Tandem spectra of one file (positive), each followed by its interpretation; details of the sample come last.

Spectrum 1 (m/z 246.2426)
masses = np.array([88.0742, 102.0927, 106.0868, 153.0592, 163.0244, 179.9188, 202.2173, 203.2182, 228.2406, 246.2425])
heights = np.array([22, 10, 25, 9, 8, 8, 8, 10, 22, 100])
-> Composition C14H32NO2+; not identified further. Retention time: 3.6 min.

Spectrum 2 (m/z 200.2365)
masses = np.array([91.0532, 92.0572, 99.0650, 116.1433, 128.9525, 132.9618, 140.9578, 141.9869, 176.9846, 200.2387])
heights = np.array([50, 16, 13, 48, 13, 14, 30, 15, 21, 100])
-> Composition C13H30N+; not identified further. This scan alone may not settle the call. Retention time: 3.8 min.

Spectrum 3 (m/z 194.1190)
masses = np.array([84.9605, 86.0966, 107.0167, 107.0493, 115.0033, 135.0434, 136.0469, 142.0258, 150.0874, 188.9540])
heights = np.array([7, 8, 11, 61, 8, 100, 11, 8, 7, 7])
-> Small ions: 107.0493 C7H7O+, 86.0966 C5H12N+. Formula: undetermined. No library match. Retention time: 4.0 min.

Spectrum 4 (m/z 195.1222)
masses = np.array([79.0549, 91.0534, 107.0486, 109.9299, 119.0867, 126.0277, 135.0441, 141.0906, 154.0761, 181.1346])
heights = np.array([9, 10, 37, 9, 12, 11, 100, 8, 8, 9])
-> Small ions: 79.0549 C6H7+. Formula: undetermined. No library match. Retention time: 4.2 min.

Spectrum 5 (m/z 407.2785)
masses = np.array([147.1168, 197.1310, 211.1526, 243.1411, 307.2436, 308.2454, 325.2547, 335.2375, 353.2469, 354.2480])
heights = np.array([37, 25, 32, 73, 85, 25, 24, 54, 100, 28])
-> Likely formula C24H38O5 ([M+H]+, ion C24H39O5+). Retention time: 4.4 min.

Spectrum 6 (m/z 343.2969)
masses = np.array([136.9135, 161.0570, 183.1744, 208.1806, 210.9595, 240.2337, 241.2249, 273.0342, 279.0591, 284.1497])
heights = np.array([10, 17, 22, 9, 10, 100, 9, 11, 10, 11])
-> Composition C19H39N2O3+; not identified further. This scan alone may not settle the call. Retention time: 4.5 min.

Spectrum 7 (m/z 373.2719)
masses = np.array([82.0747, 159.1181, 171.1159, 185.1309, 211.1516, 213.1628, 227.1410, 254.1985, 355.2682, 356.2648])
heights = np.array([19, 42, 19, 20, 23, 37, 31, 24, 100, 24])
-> Composition C24H37O3+; not identified further. This scan alone may not settle the call. Much of the strong signal is not assigned to this ion. Retention time: 4.8 min.

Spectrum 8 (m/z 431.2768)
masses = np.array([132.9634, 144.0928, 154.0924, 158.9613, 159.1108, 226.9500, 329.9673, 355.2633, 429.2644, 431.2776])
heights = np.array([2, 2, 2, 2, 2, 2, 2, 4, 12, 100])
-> Composition C24H40NaO5+; not identified further. This scan alone may not settle the call. Retention time: 4.8 min.

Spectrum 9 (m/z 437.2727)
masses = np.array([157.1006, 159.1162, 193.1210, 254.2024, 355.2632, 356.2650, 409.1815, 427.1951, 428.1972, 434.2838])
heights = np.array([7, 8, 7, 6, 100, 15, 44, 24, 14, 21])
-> Tentative composition C25H41O4S+. This scan alone may not settle the call. Much of the strong signal is not assigned to this ion. Retention time: 4.9 min.

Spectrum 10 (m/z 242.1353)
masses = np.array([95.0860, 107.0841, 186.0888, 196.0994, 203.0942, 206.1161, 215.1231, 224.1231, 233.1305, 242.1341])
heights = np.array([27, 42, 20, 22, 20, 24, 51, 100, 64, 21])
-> Formula: undetermined. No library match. Retention time: 4.9 min.

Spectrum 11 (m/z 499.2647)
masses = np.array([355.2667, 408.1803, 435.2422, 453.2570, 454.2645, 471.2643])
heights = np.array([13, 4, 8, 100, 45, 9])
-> Tentative composition C27H40NaO7+. This scan alone may not settle the call. Retention time: 4.9 min.

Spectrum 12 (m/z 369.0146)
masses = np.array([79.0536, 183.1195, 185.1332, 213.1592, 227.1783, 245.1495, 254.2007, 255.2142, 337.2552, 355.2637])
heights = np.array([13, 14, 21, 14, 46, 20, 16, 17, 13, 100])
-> Small ions: 79.0536 C6H7+. Formula: undetermined. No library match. Retention time: 5.0 min.

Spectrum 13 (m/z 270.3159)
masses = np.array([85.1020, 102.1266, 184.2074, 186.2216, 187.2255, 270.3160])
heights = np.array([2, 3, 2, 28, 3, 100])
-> Composition C18H40N+; not identified further. Likely class: Organonitrogen compounds. This scan alone may not settle the call. Confidence 0.98. Retention time: 5.4 min.
Peak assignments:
- 270.3160 = precursor
- 186.2216 = C12H28N+
- 85.1020 = C6H13+

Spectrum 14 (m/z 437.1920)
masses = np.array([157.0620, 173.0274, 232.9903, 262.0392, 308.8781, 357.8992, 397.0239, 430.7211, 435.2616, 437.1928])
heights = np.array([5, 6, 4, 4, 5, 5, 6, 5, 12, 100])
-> Tentative composition C24H30NaO6+. This scan alone may not settle the call. Retention time: 5.5 min.

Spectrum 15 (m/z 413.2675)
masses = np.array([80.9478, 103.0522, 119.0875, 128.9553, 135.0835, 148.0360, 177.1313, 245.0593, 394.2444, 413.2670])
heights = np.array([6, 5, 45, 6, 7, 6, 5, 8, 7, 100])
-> Tentative composition C24H38NaO4+. This scan alone may not settle the call. Retention time: 5.5 min.

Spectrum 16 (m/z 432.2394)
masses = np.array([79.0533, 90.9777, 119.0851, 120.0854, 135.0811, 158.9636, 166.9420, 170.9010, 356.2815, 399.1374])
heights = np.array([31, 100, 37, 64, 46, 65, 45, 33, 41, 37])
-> Tentative composition C24H34NO6+. This ion alone may not settle the call. Much of the strong signal is not assigned to this ion. Retention time: 5.5 min.

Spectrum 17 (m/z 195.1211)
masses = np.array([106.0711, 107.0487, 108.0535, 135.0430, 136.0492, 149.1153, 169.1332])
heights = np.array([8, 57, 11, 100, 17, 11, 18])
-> Composition C11H16NO2+; not identified further. What was isolated is the M+1 isotope of that ion. Confidence 0.98. Retention time: 5.7 min.

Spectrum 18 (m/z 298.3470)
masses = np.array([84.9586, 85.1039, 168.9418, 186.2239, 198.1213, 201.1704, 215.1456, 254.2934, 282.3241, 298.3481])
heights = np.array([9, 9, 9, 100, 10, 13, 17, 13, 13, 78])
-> Tentative composition C20H44N+. Much of the strong signal is not assigned to this ion. Retention time: 5.8 min.

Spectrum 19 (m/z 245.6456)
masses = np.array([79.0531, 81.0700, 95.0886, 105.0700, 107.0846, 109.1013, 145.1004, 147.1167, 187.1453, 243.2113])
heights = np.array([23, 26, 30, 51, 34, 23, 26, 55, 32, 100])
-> Formula: undetermined. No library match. Retention time: 5.9 min.

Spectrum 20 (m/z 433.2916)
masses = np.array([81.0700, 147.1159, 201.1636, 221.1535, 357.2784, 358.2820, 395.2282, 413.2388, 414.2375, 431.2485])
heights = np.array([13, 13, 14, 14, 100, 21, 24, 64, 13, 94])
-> Composition C24H42NaO5+; not identified further. This ion alone may not settle the call. Retention time: 5.9 min.

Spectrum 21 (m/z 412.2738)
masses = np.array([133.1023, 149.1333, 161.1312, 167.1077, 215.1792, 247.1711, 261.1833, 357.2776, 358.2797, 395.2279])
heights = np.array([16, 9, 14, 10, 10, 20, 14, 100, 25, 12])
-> Small ions: 149.1333 C11H17+. Formula: undetermined. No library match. Retention time: 6.0 min.

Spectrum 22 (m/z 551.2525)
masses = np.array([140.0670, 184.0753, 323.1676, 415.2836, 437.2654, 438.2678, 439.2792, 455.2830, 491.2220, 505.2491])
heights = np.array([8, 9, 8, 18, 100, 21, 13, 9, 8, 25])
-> Mass differences fit CH2O2 to 505.2491. Formula candidates: C26H39N4O7S+, score 0.10. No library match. Retention time: 6.0 min.

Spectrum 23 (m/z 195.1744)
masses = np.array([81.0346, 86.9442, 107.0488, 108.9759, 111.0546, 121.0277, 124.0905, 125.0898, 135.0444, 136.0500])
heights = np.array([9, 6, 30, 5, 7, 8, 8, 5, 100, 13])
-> Composition C13H23O+; not identified further. This scan alone may not settle the call. Much of the strong signal is not assigned to this ion. Retention time: 6.2 min.

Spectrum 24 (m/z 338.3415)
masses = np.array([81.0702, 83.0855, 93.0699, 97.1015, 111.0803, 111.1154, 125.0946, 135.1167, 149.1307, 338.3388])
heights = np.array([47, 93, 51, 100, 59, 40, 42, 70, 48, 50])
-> Small ions: 135.1167 C10H15+, 97.1015 C7H13+, 93.0699 C7H9+, 83.0855 C6H11+, 81.0702 C6H9+. Formula candidates: C22H44NO+, score 0.49. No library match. Retention time: 6.3 min.

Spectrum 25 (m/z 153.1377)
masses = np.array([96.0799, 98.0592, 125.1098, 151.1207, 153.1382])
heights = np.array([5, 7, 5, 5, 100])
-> Tentative composition C9H17N2+. This scan alone may not settle the call. Retention time: 6.4 min.

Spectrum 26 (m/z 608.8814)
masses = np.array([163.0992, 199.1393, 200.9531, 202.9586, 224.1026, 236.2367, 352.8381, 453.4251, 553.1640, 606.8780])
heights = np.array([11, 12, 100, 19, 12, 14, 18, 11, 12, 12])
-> Likely inorganic or metal-containing ion. This scan alone may not settle the call. Confidence 0.77. Retention time: 6.5 min.

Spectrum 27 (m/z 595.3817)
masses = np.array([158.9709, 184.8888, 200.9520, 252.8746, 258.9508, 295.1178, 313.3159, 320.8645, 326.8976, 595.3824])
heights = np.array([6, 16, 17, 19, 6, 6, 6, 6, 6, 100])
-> Formula: undetermined. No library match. Retention time: 6.6 min.

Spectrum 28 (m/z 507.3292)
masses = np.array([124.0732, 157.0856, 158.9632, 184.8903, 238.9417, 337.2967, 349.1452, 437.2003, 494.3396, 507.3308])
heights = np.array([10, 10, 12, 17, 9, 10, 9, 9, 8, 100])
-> Tentative composition C29H47O7+. This scan alone may not settle the call. Retention time: 6.6 min.

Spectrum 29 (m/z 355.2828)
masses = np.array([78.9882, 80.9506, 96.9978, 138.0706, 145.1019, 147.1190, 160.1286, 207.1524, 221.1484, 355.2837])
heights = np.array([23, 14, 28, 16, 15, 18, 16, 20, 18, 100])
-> Tentative composition C21H39O4+. This scan alone may not settle the call. Much of the strong signal is not assigned to this ion. Retention time: 6.7 min.

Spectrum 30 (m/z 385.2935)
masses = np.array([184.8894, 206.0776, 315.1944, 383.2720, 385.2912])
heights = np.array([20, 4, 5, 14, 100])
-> Likely siloxane background ion. This scan alone may not settle the call. Confidence 0.90. Retention time: 6.7 min.

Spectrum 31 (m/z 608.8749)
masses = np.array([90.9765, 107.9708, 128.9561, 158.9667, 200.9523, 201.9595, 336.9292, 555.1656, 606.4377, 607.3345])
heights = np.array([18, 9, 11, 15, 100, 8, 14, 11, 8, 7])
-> Likely inorganic or metal-containing ion. This scan alone may not settle the call. Confidence 0.74. Retention time: 6.8 min.

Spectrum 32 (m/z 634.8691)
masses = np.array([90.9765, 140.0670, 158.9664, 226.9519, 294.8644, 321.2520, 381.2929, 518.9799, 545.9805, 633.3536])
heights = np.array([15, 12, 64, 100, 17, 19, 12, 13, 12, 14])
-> Likely inorganic or metal-containing ion. This scan alone may not settle the call. Confidence 0.77. Retention time: 6.8 min.

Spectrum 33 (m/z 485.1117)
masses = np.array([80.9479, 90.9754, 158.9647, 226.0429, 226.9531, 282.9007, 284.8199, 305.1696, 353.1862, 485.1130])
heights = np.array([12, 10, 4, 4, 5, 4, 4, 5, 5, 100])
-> Tentative composition C23H21F3N2NaO3S+. This ion alone may not settle the call. Retention time: 6.8 min.

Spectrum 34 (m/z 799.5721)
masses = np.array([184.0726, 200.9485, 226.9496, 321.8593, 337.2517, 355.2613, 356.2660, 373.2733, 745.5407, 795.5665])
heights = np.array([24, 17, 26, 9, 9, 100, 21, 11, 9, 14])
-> Likely formula C48H78O9 ([M+H]+, ion C48H79O9+). Confidence 0.74. Retention time: 6.8 min.
Peak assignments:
- 745.5407 = C48H73O6+
- 373.2733 = C24H37O3+
- 355.2613 = C24H35O2+
- 337.2517 = C24H33O+
- 184.0726 = C9H12O4+•
Chance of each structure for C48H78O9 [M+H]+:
- CC(CCC(=O)OC1CCC2(C)C(C1)CC(O)C1C2CC(O)C2(C)C(C(C)CCC(=O)O)CCC12)C1CCC2C3C(O)CC4CC(O)CCC4(C)C3CC(O)C12C, p=0.32
- CC(CCC(=O)OC(=O)CCC(C)C1CCC2C3C(O)CC4CC(O)CCC4(C)C3CC(O)C12C)C1CCC2C3C(O)CC4CC(O)CCC4(C)C3CC(O)C12C, p=0.04
- none of these, p=0.64

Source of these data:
Species: Bacteroides vulgatus
Instrument: maXis
Study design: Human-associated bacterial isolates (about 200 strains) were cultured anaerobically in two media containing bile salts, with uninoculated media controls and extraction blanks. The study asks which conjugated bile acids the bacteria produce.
Sample metadata: medium: reinforced clostridial medium with bile salts; method: polar C18 reverse phase, positive ESI, maXis Q-ToF; material: bacterial culture; strain: Bacteroides vulgatus CL09T03C04; time: 72 h anaerobic incubation; extract: methanol
Dataset: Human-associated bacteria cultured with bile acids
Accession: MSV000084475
